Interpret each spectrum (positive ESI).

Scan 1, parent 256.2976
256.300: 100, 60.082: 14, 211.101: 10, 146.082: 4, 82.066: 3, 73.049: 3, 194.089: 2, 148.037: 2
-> Tentative composition C17H38N+. Retention 2.3 min.

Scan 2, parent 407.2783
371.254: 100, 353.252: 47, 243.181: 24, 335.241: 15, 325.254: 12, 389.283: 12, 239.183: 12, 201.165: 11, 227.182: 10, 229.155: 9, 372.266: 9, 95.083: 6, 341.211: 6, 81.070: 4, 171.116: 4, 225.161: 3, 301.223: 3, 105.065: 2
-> Ion C24H39O5+, likely [M+H]+ of C24H38O5; structure open. Retention 2.3 min.
Chance of each structure for C24H38O5 [M+H]+: 3alpha,9alpha-Dihydroxy-11-oxo-5beta-cholan-24-oic Acid, CC(CCC(=O)O)C1CCC2C3CCC4CC(O)CCC4(C)C3(O)C(=O)CC12C (0.05); 3-alpha-7-beta-12-keto, CC(CCC(=O)O)C1CCC2C3C(O)CC4CC(O)CCC4(C)C3CC(=O)C12C (0.04); 3beta,7alpha,12alpha-Trihydroxychol-5-en-24-oic Acid, CC(CCC(=O)O)C1CCC2C3C(O)C=C4CC(O)CCC4(C)C3CC(O)C12C (0.03); something else (0.88)
Peak assignments: 371.254: C24H35O3+ (2 H2O lost); 341.211: C22H29O3+ (C2H10O2 lost); 325.254: C23H33O+ (CH6O4 lost); 229.155: C16H21O+; 201.165: C15H21+; 81.070: C6H9+

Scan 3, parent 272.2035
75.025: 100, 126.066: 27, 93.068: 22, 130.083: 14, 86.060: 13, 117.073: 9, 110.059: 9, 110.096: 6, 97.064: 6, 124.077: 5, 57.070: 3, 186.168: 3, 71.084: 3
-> Low-mass fragments fit 86.060 C4H8NO+. Formula candidates: C15H30NOS+, score 0.35. Retention 2.3 min.

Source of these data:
Preparation in this study: UPLC-QTOF-MS of vinegar, positive mode.
Study design: Metabolites in vinegar were profiled by UPLC-QTOF-MS.
Method: positive mode UPLC-QTOF
Run type: pooled QC
Study: Analysis of metabolites in vinegar using UPLC-Qtof-MS
